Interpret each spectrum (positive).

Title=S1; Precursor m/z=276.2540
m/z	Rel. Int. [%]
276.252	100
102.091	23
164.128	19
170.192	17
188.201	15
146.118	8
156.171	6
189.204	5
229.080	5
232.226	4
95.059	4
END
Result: Ion C15H34NO3+, likely [M]+ of C15H34NO3; structure open. (p = 0.72). Elutes at 4.2 min.
Chance of each structure for C15H34NO3 [M]+: CCCCCCCC[N+](C)(CCO)CCOCCO (in silico): 0.14; not listed: 0.86
Annotated peaks: m/z 276.252 C15H34NO3+ precursor; m/z 232.226 C13H30NO2+ (loss of C2H4O); m/z 188.201 C11H26NO+ (loss of C4H8O2); m/z 170.192 C11H24N+; m/z 164.128 C7H18NO3+; m/z 146.118 C7H16NO2+; m/z 102.091 C5H12NO+

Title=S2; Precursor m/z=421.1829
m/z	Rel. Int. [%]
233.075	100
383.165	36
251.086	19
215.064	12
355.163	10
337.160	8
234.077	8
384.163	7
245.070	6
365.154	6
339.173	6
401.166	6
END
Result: Ion formula probably C20H30NaO8+. This ion alone may not settle the call. Much of the strong signal is not assigned to this ion. Elutes at 3.9 min.

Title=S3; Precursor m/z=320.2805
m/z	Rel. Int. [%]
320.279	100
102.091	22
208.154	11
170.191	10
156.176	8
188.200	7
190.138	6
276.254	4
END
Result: Ion formula probably C17H38NO4+. (p = 0.85). Elutes at 4.3 min.
Chance of each structure: 2-[2-[2-[2-[methyl(octyl)amino]ethoxy]ethoxy]ethoxy]ethanol, CCCCCCCCN(C)CCOCCOCCOCCO as [M+H]+: 0.17; bis[2-(2-hydroxyethoxy)ethyl]-methyl-octylazanium, CCCCCCCC[N+](C)(CCOCCO)CCOCCO as [M]+: 0.06; not listed: 0.77
Annotated peaks: m/z 320.279 C17H38NO4+ precursor; m/z 276.254 C15H34NO3+ (loss of C2H4O); m/z 208.154 C9H22NO4+; m/z 188.200 C11H26NO+; m/z 170.191 C11H24N+; m/z 156.176 C10H22N+; m/z 102.091 C5H12NO+

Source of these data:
Species named by the depositors: Homo sapiens
MS platform: maXis
Run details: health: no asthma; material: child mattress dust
Project: Mattress Dust
Tags: asthma
